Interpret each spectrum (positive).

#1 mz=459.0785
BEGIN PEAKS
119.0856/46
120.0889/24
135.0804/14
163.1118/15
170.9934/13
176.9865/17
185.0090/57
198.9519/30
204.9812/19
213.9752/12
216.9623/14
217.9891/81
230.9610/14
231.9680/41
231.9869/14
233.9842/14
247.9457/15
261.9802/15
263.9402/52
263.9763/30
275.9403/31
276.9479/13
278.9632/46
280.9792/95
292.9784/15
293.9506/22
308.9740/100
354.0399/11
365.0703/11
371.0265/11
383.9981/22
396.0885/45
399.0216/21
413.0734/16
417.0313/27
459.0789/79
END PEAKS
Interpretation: Losses from the precursor: C3H6 to 417.0313, CH2O2 to 413.0734. By mass alone: 163.1118 C11H15O+, 135.0804 C9H11O+, 119.0856 C9H11+. Elutes at 316 s.

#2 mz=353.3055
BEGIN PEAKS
81.0700/70 <C6H9+>
83.0857/58 <C6H11+>
85.1014/49 <C6H13+>
93.0699/26 <C7H9+>
95.0856/87 <C7H11+>
97.1013/51 <C7H13+>
99.0805/30 <C6H11O+>
107.0856/38 <C8H11+>
109.1012/100 <C8H13+>
111.0803/28 <C7H11O+>
111.1167/34 <C8H15+>
121.1012/56 <C9H13+>
123.1167/62 <C9H15+>
125.0961/38 <C8H13O+>
135.1169/32 <C10H15+>
137.1327/27 <C10H17+>
139.1121/10 <C9H15O+>
143.0707/12 <C7H11O3+>
149.1328/27 <C11H17+>
151.1484/16 <C11H19+>
153.0914/12 <C9H13O2+>
161.0994/9
163.1485/23 <C12H19+>
165.1636/16 <C12H21+>
167.1069/10 <C10H15O2+>
171.1015/59 <C9H15O3+>
177.1635/17 <C13H21+>
191.1796/12 <C14H23+>
205.1958/13 <C15H25+>
207.2111/9 <C15H27+>
261.2577/31 <C19H33+>
279.2689/10 <C19H35O+>
303.3045/11
307.2989/51 <C21H39O+>
317.2833/18 <C22H37O+>
335.2950/56 <C22H39O2+>
END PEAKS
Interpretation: Likely formula C22H42O4 ([M+H-H2O]+, ion C22H41O3+). Estimated probability 0.86. Elutes at 398 s.

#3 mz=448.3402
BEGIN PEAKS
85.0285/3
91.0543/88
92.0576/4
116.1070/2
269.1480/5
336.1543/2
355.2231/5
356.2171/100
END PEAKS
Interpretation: Best ion formula, uncertain: C27H46NO4+. Elutes at 314 s.

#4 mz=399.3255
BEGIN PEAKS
81.0701/18 <C6H9+>
83.0857/17 <C6H11+>
85.1013/13 <C6H13+>
93.0699/4 <C7H9+>
95.0855/29 <C7H11+>
97.1013/9 <C7H13+>
99.0804/14 <C6H11O+>
107.0856/10 <C8H11+>
109.1010/23 <C8H13+>
111.0804/5 <C7H11O+>
111.1170/11 <C8H15+>
119.0859/4
121.1010/18 <C9H13+>
123.1168/16 <C9H15+>
125.0961/25 <C8H13O+>
135.1169/14 <C10H15+>
147.1166/3
149.1327/3
151.1482/3
153.0910/3
154.0780/44 <C12H10+•>
161.1329/4 <C12H17+>
163.1482/5 <C12H19+>
171.1019/38
175.1492/3
198.9352/4
199.0728/4
216.9458/8
274.9664/5
276.9812/26
289.2880/11 <C21H37+>
335.3312/12
355.0285/13
363.3275/16
371.0243/100
399.3264/24 <C27H43O2+ precursor>
END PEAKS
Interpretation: Best ion formula, uncertain: C27H43O2+. Estimated probability 0.69. Elutes at 431 s.
Chance of each structure for C27H42O2 [M+H]+: Cholest-4-ene-3,6-dione, (8x,9x,14x)-, CC(C)CCCC(C)C1CCC2C3CC(=O)C4=CC(=O)CCC4(C)C3CCC12C (15%) | CC(C)CCCC(C)C1CCC2C3CCC4=CC(=O)C(O)=CC4(C)C3CCC12C (7%) | 7-Oxo-cholestenone, CC(C)CCCC(C)C1CCC2C3C(=O)C=C4CC(=O)CCC4(C)C3CCC12C (7%) | CC(C)CCCC(C)C1CCC2C3CCC45OC4C(=O)C=CC5(C)C3CCC12C (3%) | CC(C)CCCC(C)C1CCC2C3CC=C4C(=O)C(O)=CCC4(C)C3CCC12C (3%) | none of these (65%)

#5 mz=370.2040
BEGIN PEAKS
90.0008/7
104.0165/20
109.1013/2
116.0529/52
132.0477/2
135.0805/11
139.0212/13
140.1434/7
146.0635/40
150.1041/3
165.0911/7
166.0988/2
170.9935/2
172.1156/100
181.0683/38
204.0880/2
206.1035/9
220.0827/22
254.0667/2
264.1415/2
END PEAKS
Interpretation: Ranked ion formulas (unconfirmed): C19H32NO4S+ (score 0.61, explains 83%). If right, neutral C19H31NO4S, [M+H]+. Under C19H32NO4S+: main product ions: 181.0683 C10H13OS+, 172.1156 C9H18NS+, 165.0911 C10H13O2+, 146.0635 C6H12NOS+, 140.1434 C9H18N+, 139.0212 C7H7OS+, 135.0805 C9H11O+, 116.0529 C5H10NS+, 104.0165 C3H6NOS+, 90.0008 C2H4NOS+. Elutes at 306 s.

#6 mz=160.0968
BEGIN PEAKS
86.0601/100 <C4H8NO+>
88.9321/1
90.9477/14
99.9479/1
100.0756/3
101.0598/23 <C5H9O2+>
106.9424/2
107.9503/1
108.9582/3
113.9637/49
114.0915/1
118.0862/3
124.9531/1
125.9607/2
128.0704/2
130.9666/3
131.9743/22
141.9586/5
148.9771/3
154.9902/1
160.0969/2 <C7H14NO3+ precursor>
END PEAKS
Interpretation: [M+H]+ of C7H13NO3; best candidate, uncertain: C2:0 N-Acyl 5-aminovaleric acid, CC(=O)NCCCCC(=O)O. Likely class: Carboxylic acids and derivatives. Estimated probability 0.57. Elutes at 43 s.
Chance of each structure for C7H13NO3 [M+H]+: C2:0 N-Acyl 5-aminovaleric acid, CC(=O)NCCCCC(=O)O (57%) | methyl 4-acetamidobutanoate, COC(=O)CCCNC(C)=O (in silico) (3%) | none of these (40%)

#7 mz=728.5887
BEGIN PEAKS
83.0859/3
85.1013/18 <C6H13+>
87.0444/5 <C4H7O2+>
89.0599/100
97.1015/11 <C7H13+>
112.8461/2
117.0910/5 <C6H13O2+>
133.0860/65
159.9267/2
175.0962/2
177.1127/24
192.9312/3
315.7213/2
341.3419/3
400.1497/3
447.3452/4
END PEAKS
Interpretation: Tentatively CCCCCCCCCCCCCCCCCCOCCOCCOCCOCCOCCOCCOCCOCCOCCOCCO or a related isomer (C38H78O11, [M+NH4]+). Likely class: Organooxygen compounds. Estimated probability 0.52. Elutes at 443 s.
Chance of each structure for C38H78O11 [M+NH4]+: CCCCCCCCCCCCCCCCCCOCCOCCOCCOCCOCCOCCOCCOCCOCCOCCO (52%) | none of these (48%)

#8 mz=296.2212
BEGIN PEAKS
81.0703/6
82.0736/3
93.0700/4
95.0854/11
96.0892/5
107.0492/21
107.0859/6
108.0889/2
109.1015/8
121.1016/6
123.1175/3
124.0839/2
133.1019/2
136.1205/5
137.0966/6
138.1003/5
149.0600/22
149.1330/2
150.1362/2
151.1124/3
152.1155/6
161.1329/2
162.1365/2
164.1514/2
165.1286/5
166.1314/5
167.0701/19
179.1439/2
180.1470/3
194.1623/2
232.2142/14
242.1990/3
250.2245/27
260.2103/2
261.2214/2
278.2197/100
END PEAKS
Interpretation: By mass alone: 137.0966 C9H13O+, 121.1016 C9H13+, 109.1015 C8H13+, 107.0859 C8H11+, 107.0492 C7H7O+, 95.0854 C7H11+, 81.0703 C6H9+. Elutes at 289 s.

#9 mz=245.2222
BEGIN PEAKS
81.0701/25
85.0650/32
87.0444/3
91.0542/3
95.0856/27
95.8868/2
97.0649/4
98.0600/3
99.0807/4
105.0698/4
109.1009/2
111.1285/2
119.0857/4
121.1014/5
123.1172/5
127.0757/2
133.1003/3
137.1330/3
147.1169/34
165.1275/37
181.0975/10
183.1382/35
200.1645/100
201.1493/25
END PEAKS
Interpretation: Losses from the precursor: C2H7N to 200.1645. By mass alone: 95.0856 C7H11+, 85.0650 C5H9O+, 81.0701 C6H9+. Elutes at 180 s.

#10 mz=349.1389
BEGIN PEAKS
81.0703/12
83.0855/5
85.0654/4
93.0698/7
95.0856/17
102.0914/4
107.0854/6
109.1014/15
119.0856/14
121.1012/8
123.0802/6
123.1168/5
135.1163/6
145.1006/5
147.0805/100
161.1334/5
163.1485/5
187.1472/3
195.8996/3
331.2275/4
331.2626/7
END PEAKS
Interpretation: By mass alone: 145.1006 C11H13+, 135.1163 C10H15+, 123.1168 C9H15+, 121.1012 C9H13+, 119.0856 C9H11+, 109.1014 C8H13+, 107.0854 C8H11+, 95.0856 C7H11+, 93.0698 C7H9+, 81.0703 C6H9+. Elutes at 300 s.

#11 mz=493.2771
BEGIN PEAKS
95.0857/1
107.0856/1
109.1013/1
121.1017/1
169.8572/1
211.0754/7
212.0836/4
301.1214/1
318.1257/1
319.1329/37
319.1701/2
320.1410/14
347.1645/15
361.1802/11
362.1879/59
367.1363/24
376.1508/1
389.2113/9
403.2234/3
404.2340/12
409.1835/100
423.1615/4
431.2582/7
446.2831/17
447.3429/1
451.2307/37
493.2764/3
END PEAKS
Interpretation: Losses from the precursor: C3H6 to 451.2307. Ranked ion formulas (unconfirmed): C31H41O3S+ (score 0.23, explains 93%). Elutes at 370 s.

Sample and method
Species: Homo sapiens
Acquired on: Q Exactive
Study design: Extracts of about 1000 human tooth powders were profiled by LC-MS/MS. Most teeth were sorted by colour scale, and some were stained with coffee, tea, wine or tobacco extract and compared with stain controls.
Material: tooth powder
Extract: methanol-water (1:1)
Method: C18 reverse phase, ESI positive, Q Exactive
Clinical group: no disease reported
Dataset: phase2 1000 teeth
Keywords: Teeth, Stains
MassIVE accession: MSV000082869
